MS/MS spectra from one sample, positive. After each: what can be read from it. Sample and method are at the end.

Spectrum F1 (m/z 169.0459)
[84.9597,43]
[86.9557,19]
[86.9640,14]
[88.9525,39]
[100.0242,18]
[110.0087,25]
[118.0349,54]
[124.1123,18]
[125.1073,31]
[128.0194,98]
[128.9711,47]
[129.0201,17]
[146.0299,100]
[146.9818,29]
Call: Unassigned. RT = 8.8 min

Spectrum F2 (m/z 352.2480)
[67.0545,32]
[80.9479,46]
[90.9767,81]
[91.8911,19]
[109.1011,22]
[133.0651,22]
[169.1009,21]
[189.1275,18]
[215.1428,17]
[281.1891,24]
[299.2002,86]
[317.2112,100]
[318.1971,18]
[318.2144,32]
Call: Ion C20H34NO4+, likely [M+NH4]+ of C20H30O4; structure open. RT = 4.5 min.
Peak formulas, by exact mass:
317.2112 C20H29O3+ (H2O + NH3 lost)
299.2002 C20H27O2+ (2 H2O + NH3 lost)
281.1891 C20H25O+ (H9NO3 lost)
189.1275 C13H17O+
169.1009 C13H13+
133.0651 C9H9O+
109.1011 C8H13+
67.0545 C5H7+

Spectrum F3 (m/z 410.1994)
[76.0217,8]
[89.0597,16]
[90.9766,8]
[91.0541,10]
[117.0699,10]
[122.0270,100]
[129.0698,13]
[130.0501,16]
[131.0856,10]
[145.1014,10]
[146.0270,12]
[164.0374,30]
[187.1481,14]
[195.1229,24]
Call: Ion C21H32NO5S+, likely [M+H]+ of C21H31NO5S; structure open. RT = 4.7 min.
Peak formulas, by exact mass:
195.1229 C8H19O5+
187.1481 C14H19+
164.0374 C5H10NO3S+
146.0270 C5H8NO2S+
145.1014 C11H13+
131.0856 C10H11+
130.0501 C5H8NO3+
129.0698 C10H9+
122.0270 C3H8NO2S+
117.0699 C9H9+
91.0541 C7H7+
76.0217 C2H6NS+
Possible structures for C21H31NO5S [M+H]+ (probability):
CCCCCC=CC=CC=CC=CC(CC(=O)O)SCC(NC(C)=O)C(=O)O (in silico), p=0.20
something else, p=0.80

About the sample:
Sample origin: Mus sp.
MS platform: Q Exactive
Sample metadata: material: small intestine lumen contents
Study: Mice GI lumen contents
Accession: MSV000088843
